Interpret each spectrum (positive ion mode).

MsmsSpectrum(Spectrum=1, Precursor=210.0584, PrecursorCharge="1+", peaks=[(210.058, 999, "C10H12NO2S+ precursor"), (73.011, 194, "C3H5S+"), (91.022, 175, "C3H7OS+"), (120.045, 171, "C7H6NO+"), (57.034, 110, "C3H5O+"), (86.956, 16), (86.964, 14)])
ID: [M+H]+ of C10H11NO2S; a weak lead is Aerugine, OCC1CSC(c2ccccc2O)=N1 or something close to it. Confidence 0.52. Observed at 142 s.
Chance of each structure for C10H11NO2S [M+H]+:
  0.45 Aerugine, OCC1CSC(c2ccccc2O)=N1
  0.55 none of these

MsmsSpectrum(Spectrum=2, Precursor=224.0814, PrecursorCharge="1+", peaks=[(207.056, 999, "C13H7N2O+"), (224.082, 249, "C13H10N3O+ precursor"), (179.061, 236, "C12H7N2+"), (113.964, 203), (159.970, 165), (141.959, 116), (120.045, 62, "C7H6NO+"), (131.975, 57)])
ID: Tentatively phenazine-1-carboxamide, NC(=O)c1cccc2nc3ccccc3nc12 (C13H9N3O, [M+H]+). Class: Diazanaphthalenes. Confidence 0.65. Observed at 143 s.
Chance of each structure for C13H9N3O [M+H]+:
  0.65 phenazine-1-carboxamide, NC(=O)c1cccc2nc3ccccc3nc12
  0.35 none of these

MsmsSpectrum(Spectrum=3, Precursor=323.0514, PrecursorCharge="1+", peaks=[(323.051, 999, "C14H15N2O3S2+ precursor"), (219.058, 984), (178.032, 590, "C9H8NOS+"), (102.038, 362, "C4H8NS+"), (146.027, 279, "C5H8NO2S+"), (279.061, 272), (190.032, 260), (100.022, 254, "C4H6NS+"), (222.004, 154, "C10H8NOS2+"), (102.055, 110, "C4H8NO2+"), (126.037, 73, "C6H8NS+"), (120.045, 63, "C7H6NO+")])
ID: The ion is C14H15N2O3S2+. Confidence 1.00. Observed at 147 s.

MsmsSpectrum(Spectrum=4, Precursor=309.0725, PrecursorCharge="1+", peaks=[(309.072, 999, "C14H17N2O2S2+ precursor"), (172.043, 840, "C7H10NO2S+"), (174.037, 796, "C10H8NS+"), (128.053, 578, "C6H10NS+"), (146.027, 237, "C5H8NO2S+"), (70.996, 123, "C3H3S+"), (100.022, 94, "C4H6NS+"), (70.066, 71, "C4H8N+"), (94.066, 69, "C6H8N+"), (82.066, 62, "C5H8N+"), (144.048, 55, "C6H10NOS+"), (104.050, 44, "C7H6N+"), (164.053, 43, "C9H10NS+"), (95.073, 42), (206.030, 40, "C7H12NO2S2+")])
ID: Tentatively CN1C(C(=O)O)CSC1C1CSC(c2ccccc2)=N1 (C14H16N2O2S2, [M+H]+). Class: Carboxylic acids and derivatives. Confidence 0.60. Observed at 148 s.
Chance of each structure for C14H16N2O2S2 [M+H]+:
  0.60 CN1C(C(=O)O)CSC1C1CSC(c2ccccc2)=N1
  0.40 none of these

MsmsSpectrum(Spectrum=5, Precursor=331.0543, PrecursorCharge="1+", peaks=[(331.054, 999, "C14H16N2NaO2S2+ precursor"), (174.037, 249, "C10H8NS+"), (230.007, 219, "C10H9NNaS2+"), (231.096, 86, "C13H15N2S+"), (94.065, 80, "C6H8N+"), (168.009, 53), (197.108, 52, "C13H13N2+"), (227.062, 40, "C11H12N2NaS+"), (72.081, 40, "C4H10N+"), (287.065, 38, "C13H16N2NaS2+"), (253.077, 37, "C13H14N2NaS+"), (241.078, 22, "C12H14N2NaS+"), (120.066, 15), (118.086, 12, "C5H12NO2+"), (150.035, 11), (70.996, 11, "C3H3S+"), (129.067, 10)])
ID: Tentatively CN1C(C(=O)O)CSC1C1CSC(c2ccccc2)=N1 (C14H16N2O2S2, [M+Na]+). Another ion of the same compound would help confirm this. Confidence 0.53. Observed at 149 s.

MsmsSpectrum(Spectrum=6, Precursor=450.2234, PrecursorCharge="1+", peaks=[(257.149, 999, "C12H21N2O4+"), (450.223, 419, "C22H32N3O7+ precursor"), (211.144, 359, "C11H19N2O2+"), (58.066, 223, "C3H8N+"), (86.097, 207, "C5H12N+"), (201.102, 146, "C12H13N2O+"), (305.149, 143), (183.149, 135, "C10H19N2O+"), (98.060, 115, "C5H8NO+"), (382.963, 98), (158.117, 62, "C8H16NO2+"), (213.123, 61), (169.133, 59, "C9H17N2O+"), (167.117, 54), (383.007, 52), (112.112, 51, "C7H14N+"), (406.198, 47, "C20H28N3O6+"), (132.081, 45, "C9H10N+")])
ID: Ion formula probably C22H32N3O7+. Class: Carboxylic acids and derivatives. Confidence 0.66. Observed at 150 s.

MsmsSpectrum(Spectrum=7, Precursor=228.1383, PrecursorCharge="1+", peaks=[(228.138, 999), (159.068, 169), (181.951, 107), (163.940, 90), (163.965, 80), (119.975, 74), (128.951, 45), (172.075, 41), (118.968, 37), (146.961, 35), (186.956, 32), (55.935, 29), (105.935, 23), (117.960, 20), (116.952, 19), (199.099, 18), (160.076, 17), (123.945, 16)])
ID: Ion formula probably C15H18NO+. This scan alone may not settle the call. Observed at 153 s.

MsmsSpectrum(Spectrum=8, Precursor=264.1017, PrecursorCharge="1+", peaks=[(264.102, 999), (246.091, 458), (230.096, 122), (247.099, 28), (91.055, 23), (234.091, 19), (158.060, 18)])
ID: The ion is C17H14NO2+. Observed at 154 s.

MsmsSpectrum(Spectrum=9, Precursor=363.2275, PrecursorCharge="1+", peaks=[(200.165, 999, "C11H22NO2+"), (154.159, 269, "C10H20N+"), (363.227, 152, "C20H31N2O4+ precursor"), (136.076, 117, "C8H10NO+"), (86.097, 80, "C5H12N+"), (204.138, 53), (322.058, 53), (88.040, 49, "C3H6NO2+")])
ID: Ion formula probably C20H31N2O4+. Confidence 0.82. Observed at 154 s.

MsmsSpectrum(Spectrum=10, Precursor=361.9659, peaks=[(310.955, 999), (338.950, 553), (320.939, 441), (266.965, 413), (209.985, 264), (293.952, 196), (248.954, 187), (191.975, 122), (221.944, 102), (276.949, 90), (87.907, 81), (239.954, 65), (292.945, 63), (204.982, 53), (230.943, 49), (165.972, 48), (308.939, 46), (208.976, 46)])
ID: Probably not a sample metabolite as such: iron adduct ion, FeC13H10N2O5S+. Confidence 0.64. Observed at 156 s.

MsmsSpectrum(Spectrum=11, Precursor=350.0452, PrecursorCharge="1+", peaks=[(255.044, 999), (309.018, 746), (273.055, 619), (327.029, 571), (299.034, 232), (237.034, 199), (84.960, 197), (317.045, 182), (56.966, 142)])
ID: Probably not a sample metabolite as such: iron adduct ion, FeC15H18O6+. Confidence 0.65. Observed at 159 s.

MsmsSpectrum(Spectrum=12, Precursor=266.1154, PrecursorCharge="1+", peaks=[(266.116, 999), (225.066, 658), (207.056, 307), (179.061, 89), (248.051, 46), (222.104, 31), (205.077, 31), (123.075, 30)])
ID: The ion is C15H17NNaO2+. Another ion of the same compound would help confirm this. Observed at 159 s.

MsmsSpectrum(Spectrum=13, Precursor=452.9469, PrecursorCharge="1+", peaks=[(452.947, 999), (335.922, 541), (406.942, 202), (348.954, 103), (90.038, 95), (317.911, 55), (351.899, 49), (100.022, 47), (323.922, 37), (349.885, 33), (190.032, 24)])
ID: Likely inorganic or metal-containing ion. Confidence 0.80. Observed at 168 s.

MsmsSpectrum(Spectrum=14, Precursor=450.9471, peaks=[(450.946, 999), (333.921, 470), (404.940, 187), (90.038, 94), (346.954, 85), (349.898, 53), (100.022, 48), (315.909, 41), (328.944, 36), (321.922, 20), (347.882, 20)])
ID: Likely inorganic or metal-containing ion. Confidence 0.80. Observed at 168 s.

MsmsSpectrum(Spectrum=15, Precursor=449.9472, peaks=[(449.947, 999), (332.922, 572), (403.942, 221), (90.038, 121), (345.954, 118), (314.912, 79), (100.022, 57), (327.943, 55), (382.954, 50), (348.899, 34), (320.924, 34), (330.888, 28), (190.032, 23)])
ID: Likely inorganic or metal-containing ion. Confidence 0.80. Observed at 168 s.

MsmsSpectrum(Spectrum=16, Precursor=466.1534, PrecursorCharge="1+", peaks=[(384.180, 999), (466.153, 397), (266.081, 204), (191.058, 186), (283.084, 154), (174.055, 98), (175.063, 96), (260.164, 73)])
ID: Ion formula probably C26H20N5O4+. Another ion of the same compound would help confirm this. Some main peaks are unassigned, so the spectrum may be mixed. Observed at 173 s.

MsmsSpectrum(Spectrum=17, Precursor=304.1761, PrecursorCharge="1+", peaks=[(113.060, 999, "C6H9O2+"), (286.180, 103), (69.034, 64, "C4H5O+")])
ID: Tentatively C=C(C)C(=O)OCCOCCOCCOC(=O)C(=C)C (C14H22O6, [M+NH4]+). Class: Carboxylic acids and derivatives. Confidence 0.63. Observed at 174 s.
Chance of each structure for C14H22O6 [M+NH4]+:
  0.63 C=C(C)C(=O)OCCOCCOCCOC(=O)C(=C)C
  0.04 C=C(C)C(=O)OC(C)OC(C)OC(C)OC(=O)C(=C)C
  0.33 none of these

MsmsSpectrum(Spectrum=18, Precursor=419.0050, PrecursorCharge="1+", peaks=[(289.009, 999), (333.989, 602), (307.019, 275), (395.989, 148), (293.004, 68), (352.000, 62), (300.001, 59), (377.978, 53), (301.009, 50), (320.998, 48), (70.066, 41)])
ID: Probably not a sample metabolite as such: iron adduct ion, FeC17H15O9+. Confidence 0.53. Observed at 175 s.

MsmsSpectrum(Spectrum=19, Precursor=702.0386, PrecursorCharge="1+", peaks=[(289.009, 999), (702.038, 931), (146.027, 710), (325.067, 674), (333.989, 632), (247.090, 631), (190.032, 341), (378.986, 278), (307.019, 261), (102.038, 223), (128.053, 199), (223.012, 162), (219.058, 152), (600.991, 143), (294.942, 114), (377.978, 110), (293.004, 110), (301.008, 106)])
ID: No confident formula. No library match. Observed at 176 s.

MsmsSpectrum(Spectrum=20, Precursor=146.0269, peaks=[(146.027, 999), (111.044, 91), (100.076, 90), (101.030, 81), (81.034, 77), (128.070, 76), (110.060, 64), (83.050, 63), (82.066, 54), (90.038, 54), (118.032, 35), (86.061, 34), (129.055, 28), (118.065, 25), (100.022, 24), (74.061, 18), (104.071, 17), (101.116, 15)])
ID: Neutral losses: CO to 118.032, CH2O2 to 100.022. Fragments with one fitting formula: 86.061 C4H8NO+, 83.050 C5H7O+, 82.066 C5H8N+, 81.034 C5H5O+, 74.061 C3H8NO+. No confident formula. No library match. Observed at 179 s.

MsmsSpectrum(Spectrum=21, Precursor=307.0216, PrecursorCharge="1+", peaks=[(307.022, 999, "C13H11N2O3S2+ precursor"), (219.989, 602, "C10H6NOS2+"), (261.016, 443, "C12H9N2OS2+"), (203.028, 367, "C10H7N2OS+"), (58.996, 125, "C2H3S+"), (86.991, 88, "C3H3OS+"), (141.978, 69, "C5H4NS2+"), (229.044, 52, "C12H9N2OS+"), (105.001, 36, "C3H5O2S+")])
ID: Tentatively O=C(O)C1CSC(c2csc(-c3ccccc3O)n2)=N1 (C13H10N2O3S2, [M+H]+). Class: Carboxylic acids and derivatives. Confidence 0.55. Observed at 180 s.
Chance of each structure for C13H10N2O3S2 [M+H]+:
  0.55 O=C(O)C1CSC(c2csc(-c3ccccc3O)n2)=N1
  0.06 C=COc1ccc2nc(C3=NC(C(=O)O)CS3)sc2c1
  0.03 O=C(O)C1CSC(C=Cc2nc3ccc(O)cc3s2)=N1
  0.36 none of these

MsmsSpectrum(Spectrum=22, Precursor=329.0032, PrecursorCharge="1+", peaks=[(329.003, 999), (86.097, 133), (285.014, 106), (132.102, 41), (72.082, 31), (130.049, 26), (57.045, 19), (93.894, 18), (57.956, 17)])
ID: The ion is C13H10N2NaO3S2+. Another ion of the same compound would help confirm this. Observed at 181 s.

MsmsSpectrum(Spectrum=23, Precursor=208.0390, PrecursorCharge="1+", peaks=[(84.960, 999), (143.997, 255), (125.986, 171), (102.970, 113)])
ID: Probably not a sample metabolite as such: calcium adduct ion, CaC7H10N3O2+. Confidence 0.80. Observed at 186 s.

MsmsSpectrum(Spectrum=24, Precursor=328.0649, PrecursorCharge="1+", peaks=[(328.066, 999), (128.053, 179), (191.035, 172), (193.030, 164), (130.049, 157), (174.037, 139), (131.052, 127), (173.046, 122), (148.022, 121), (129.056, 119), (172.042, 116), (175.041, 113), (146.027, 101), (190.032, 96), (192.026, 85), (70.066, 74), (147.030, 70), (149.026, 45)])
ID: Fragments with one fitting formula: 70.066 C4H8N+. Commonly read as 70.066 (proline immonium), though other structures fit. No confident formula. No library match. Observed at 190 s.

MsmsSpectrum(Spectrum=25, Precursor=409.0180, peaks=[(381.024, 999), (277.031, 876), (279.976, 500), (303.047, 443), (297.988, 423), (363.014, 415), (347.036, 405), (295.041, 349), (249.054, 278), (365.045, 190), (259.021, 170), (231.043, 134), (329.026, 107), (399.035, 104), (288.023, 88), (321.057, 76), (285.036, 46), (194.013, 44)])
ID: Neutral losses: CO to 381.024, CH2O2 to 363.014, C5H7NO3 to 279.976. No confident formula. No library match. Observed at 191 s.

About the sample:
Organism: Pseudomonas aeruginosa
Acquired on: Q Exactive Focus
Preparation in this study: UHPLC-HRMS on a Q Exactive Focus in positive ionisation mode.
Sample: strain: PA14; genotype: M1 mutant; method: UHPLC-HRMS Q Exactive Focus positive mode
Project: PA M1 PA14 dataset workshop material
Accession: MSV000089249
